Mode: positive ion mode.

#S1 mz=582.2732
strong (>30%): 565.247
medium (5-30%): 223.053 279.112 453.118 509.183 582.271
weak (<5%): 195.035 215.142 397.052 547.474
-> Ion formula probably C29H46NO7P2+. Confidence 0.59. Eluted at 216 s.
Peak assignments: 582.271 C29H46NO7P2+ precursor; 565.247 C29H43O7P2+ loss of NH3; 509.183 C25H35O7P2+ loss of C4H11N; 279.112 C8H25O6P2+

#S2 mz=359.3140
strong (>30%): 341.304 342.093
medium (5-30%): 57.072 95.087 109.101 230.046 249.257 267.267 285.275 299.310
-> Likely the lipid MG 18:0 (C21H42O4, [M+H]+). A better scan would help confirm this. Confidence 0.71. Eluted at 228 s.
Peak assignments: 341.304 C21H41O3+ loss of H2O; 267.267 C18H35O+ loss of C3H8O3; 249.257 C18H33+; 109.101 C8H13+; 95.087 C7H11+

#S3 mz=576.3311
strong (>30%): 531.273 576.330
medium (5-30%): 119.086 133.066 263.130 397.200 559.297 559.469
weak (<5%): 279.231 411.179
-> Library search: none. Ranked ion formulas (unconfirmed): C35H46NO6+ (72% of fragment height). Losses from the precursor: C2H7N to 531.273. Low-mass fragments fit 119.086 C9H11+. Eluted at 220 s.

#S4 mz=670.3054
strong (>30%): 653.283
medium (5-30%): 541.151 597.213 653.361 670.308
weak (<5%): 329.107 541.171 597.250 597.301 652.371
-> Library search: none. Ranked ion formulas (unconfirmed): C38H44N3O8+ (79% of fragment height). Losses from the precursor: NH3 to 653.283. Eluted at 229 s.

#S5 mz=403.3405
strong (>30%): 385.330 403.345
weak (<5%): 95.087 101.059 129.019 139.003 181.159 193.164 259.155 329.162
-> [M+H]+ of C23H46O5; a weak lead is [3-hydroxy-2,2-bis(hydroxymethyl)propyl] octadecanoate, CCCCCCCCCCCCCCCCCC(=O)OCC(CO)(CO)CO or something close to it. Class: Fatty Acyls. Confidence 0.50. Eluted at 213 s.
Structure candidates for C23H46O5 [M+H]+, most likely first: [3-hydroxy-2,2-bis(hydroxymethyl)propyl] octadecanoate, CCCCCCCCCCCCCCCCCC(=O)OCC(CO)(CO)CO (22%); CC(CCC(C(=O)OCC(CO)(CO)CO)C(C)CC(C)(C)C)CC(C)(C)C (6%); none of these (72%)
Peak assignments: 403.345 C23H47O5+ precursor; 385.330 C23H45O4+ loss of H2O; 101.059 C5H9O2+

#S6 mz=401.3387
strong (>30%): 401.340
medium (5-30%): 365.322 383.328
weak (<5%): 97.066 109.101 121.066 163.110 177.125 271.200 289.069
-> C27H45O2+; most likely C27H44O2 as [M+H]+. No structure assigned. Confidence 0.88. Eluted at 230 s.
Structure candidates, most likely first: alfacalcidol, C=C1C(=CC=C2CCCC3(C)C2CCC3C(C)CCCC(C)C)CC(O)CC1O as [M+H]+ (21%); 7alpha,25-dihydroxycholesterol, CC(CCCC(C)(C)O)C1CCC2C3C(O)C=C4CC(O)CCC4(C)C3CCC12C as [M+H-H2O]+ (7%); cholesta-5,7-dien-3beta,25-diol, CC(CCCC(C)(C)O)C1CCC2C3=CC=C4CC(O)CCC4(C)C3CCC21C as [M+H]+ (3%); none of these (69%)
Peak assignments: 401.340 C27H45O2+ precursor; 383.328 C27H43O+ loss of H2O; 365.322 C27H41+ loss of 2 H2O; 121.066 C8H9O+; 109.101 C8H13+; 97.066 C6H9O+

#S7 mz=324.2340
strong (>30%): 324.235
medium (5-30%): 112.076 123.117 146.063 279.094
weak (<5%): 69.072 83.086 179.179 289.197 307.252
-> Ion formula probably C19H34NOS+. Confidence 0.51. Eluted at 218 s.
Peak assignments: 324.235 C19H34NOS+ precursor; 289.197 C19H29S+ loss of H2O + NH3; 179.179 C13H23+; 146.063 C6H12NOS+; 123.117 C9H15+; 112.076 C6H10NO+; 83.086 C6H11+

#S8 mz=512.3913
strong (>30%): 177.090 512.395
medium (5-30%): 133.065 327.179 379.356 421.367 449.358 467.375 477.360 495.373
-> C29H54NO6+; most likely C29H50O6 as [M+NH4]+. No structure assigned. A better scan would help confirm this. Confidence 0.82. Eluted at 234 s.
Peak assignments: 512.395 C29H54NO6+ precursor; 495.373 C29H51O6+ loss of NH3; 477.360 C29H49O5+ loss of H2O + NH3; 467.375 C28H51O5+ loss of CH3NO; 421.367 C27H49O3+ loss of C2H5NO3; 379.356 C25H47O2+; 327.179 C17H27O6+; 177.090 C11H13O2+; 133.065 C9H9O+

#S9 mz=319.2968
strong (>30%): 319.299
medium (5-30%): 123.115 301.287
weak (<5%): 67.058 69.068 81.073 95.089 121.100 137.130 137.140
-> Ion formula probably C22H39O+. This ion alone may not settle the call. Eluted at 236 s.

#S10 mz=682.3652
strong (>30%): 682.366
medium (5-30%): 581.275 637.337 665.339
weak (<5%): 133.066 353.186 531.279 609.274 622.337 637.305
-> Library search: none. Ranked ion formulas (unconfirmed): C37H52N3O9+ (89% of fragment height). Losses from the precursor: NH3 to 665.339. Eluted at 214 s.

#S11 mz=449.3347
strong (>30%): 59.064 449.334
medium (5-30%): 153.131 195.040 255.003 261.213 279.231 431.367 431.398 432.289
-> Ion formula probably C26H45N2O4+. A better scan would help confirm this. Eluted at 215 s.

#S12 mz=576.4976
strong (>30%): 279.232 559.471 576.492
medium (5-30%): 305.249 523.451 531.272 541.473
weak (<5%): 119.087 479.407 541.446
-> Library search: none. Ranked ion formulas (unconfirmed): C36H66NO4+ (65% of fragment height). If right, neutral C36H62O4, [M+NH4]+. If C36H66NO4+: fragment formulas: 559.471 C36H63O4+, 523.451 C36H59O2+, 305.249 C20H33O2+, 279.232 C18H31O2+. Losses from the precursor: NH3 to 559.471. Eluted at 230 s.

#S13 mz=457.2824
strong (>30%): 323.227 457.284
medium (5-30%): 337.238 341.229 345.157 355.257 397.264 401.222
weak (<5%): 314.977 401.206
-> Ion formula probably C28H42O3P+. A better scan would help confirm this. Eluted at 229 s.

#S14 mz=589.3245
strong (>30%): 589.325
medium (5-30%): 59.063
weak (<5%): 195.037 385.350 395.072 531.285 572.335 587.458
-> Ion formula probably C35H45N2O6+. This ion alone may not settle the call. Eluted at 221 s.

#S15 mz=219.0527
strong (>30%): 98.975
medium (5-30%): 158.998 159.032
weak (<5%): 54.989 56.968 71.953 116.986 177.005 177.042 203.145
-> Reads as metal adduct ion. Confidence 0.60. Eluted at 233 s.

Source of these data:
Run type: pooled QC
Method: positive mode
Dataset: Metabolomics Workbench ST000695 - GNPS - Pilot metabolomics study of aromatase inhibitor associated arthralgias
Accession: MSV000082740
